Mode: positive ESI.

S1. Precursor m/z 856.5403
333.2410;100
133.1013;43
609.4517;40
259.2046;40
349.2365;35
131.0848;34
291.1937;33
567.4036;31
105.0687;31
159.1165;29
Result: Low-mass fragments fit 159.1165 C12H15+, 131.0848 C10H11+, 105.0687 C8H9+. No confident formula. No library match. tR 9.4 min.

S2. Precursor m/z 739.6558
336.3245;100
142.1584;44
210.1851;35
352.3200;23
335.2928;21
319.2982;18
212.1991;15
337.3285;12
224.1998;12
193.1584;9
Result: Low-mass fragments fit 142.1584 C9H20N+. No confident formula. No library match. tR 9.4 min.

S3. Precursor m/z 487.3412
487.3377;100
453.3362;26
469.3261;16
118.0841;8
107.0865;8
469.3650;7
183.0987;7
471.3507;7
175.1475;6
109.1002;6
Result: Composition C30H47O5+; not identified further. tR 9.4 min.

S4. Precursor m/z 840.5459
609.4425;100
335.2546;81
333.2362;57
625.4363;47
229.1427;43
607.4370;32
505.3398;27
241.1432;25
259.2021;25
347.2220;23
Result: No confident formula. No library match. tR 9.6 min.

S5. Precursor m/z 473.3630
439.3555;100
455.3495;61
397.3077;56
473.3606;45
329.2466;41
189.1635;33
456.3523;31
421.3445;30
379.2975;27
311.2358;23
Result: Composition C30H49O4+; not identified further. Likely class: Prenol lipids. Estimated probability 1.00. tR 9.7 min.
Annotated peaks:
473.3606: precursor
455.3495: C30H47O3+ (H2O lost)
397.3077: C27H41O2+ (C3H8O2 lost)
379.2975: C27H39O+ (C3H10O3 lost)
329.2466: C22H33O2+
311.2358: C22H31O+
189.1635: C14H21+

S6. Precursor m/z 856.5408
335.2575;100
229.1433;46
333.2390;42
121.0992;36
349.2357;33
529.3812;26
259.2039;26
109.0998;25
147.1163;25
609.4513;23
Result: Low-mass fragments fit 147.1163 C11H15+, 109.0998 C8H13+. No confident formula. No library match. tR 9.7 min.

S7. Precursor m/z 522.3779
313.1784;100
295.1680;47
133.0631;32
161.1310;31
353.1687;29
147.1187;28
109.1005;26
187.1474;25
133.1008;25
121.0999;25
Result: Ion formula probably C30H52NO6+. tR 9.9 min.

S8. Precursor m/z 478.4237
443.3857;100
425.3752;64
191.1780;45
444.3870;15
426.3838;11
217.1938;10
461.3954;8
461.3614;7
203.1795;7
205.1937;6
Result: [M+NH4]+ of C30H52O3; a weak lead is Cabraleadiol, CC(C)(O)C1CCC(C)(C2CCC3(C)C2CCC2C4(C)CCC(O)C(C)(C)C4CCC23C)O1 or something close to it. Estimated probability 0.51. tR 10.1 min.
Annotated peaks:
461.3954: C30H53O3+ (NH3 lost)
443.3857: C30H51O2+ (H2O + NH3 lost)
426.3838: C30H50O+•
425.3752: C30H49O+ (2 H2O + NH3 lost)
217.1938: C16H25+
205.1937: C15H25+
191.1780: C14H23+
Chance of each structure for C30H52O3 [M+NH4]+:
Cabraleadiol, CC(C)(O)C1CCC(C)(C2CCC3(C)C2CCC2C4(C)CCC(O)C(C)(C)C4CCC23C)O1, p=14%
C=C(CCC(O)C(C)(C)O)C1CCC2(C)C1CCC1C3(C)CCC(O)C(C)(C)C3CCC12C, p=4%
Protopanaxadiol, CC(C)=CCCC(C)(O)C1CCC2(C)C1C(O)CC1C3(C)CCC(O)C(C)(C)C3CCC12C, p=3%
none of these, p=79%

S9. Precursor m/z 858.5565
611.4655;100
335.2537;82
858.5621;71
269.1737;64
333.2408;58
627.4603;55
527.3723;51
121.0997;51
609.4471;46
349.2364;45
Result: No confident formula. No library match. tR 10.1 min.

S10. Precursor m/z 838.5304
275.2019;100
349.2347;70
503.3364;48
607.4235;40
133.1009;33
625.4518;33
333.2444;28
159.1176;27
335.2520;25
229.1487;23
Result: Ion formula probably C45H76NO13+. Estimated probability 0.61. tR 10.1 min.
Annotated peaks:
625.4518: C35H63NO8+•
503.3364: C30H47O6+
349.2347: C21H33O4+
333.2444: C24H31N+•

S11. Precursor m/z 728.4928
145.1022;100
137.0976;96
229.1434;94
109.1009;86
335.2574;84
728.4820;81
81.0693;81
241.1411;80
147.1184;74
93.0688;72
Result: Ion formula probably C39H70NO11+. Estimated probability 0.81. tR 10.2 min.
Annotated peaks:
728.4820: precursor
335.2574: C21H35O3+
241.1411: C13H21O4+
109.1009: C8H13+
93.0688: C7H9+
81.0693: C6H9+

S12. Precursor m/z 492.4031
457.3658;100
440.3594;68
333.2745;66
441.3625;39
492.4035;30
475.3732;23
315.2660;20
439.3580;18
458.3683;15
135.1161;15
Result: Composition C30H54NO4+; not identified further. This scan alone may not settle the call. tR 10.4 min.

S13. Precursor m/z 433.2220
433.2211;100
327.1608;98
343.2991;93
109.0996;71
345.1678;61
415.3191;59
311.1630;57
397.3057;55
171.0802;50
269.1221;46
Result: Ion formula probably C24H33O7+. tR 10.4 min.

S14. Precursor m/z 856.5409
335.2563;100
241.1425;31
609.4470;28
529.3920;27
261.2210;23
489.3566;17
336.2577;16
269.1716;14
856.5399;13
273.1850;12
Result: No confident formula. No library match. tR 10.5 min.

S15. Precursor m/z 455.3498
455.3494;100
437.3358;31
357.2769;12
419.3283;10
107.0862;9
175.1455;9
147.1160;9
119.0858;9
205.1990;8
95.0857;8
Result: C30H47O3+; most likely C30H46O3 as [M+H]+. No structure assigned. tR 11.1 min.

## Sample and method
Organism or sample type: Euphorbia amygdaloides
Instrument: Maxis II q-TOF
Preparation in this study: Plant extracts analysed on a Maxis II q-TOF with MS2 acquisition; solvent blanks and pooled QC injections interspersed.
Study: Various plant parts
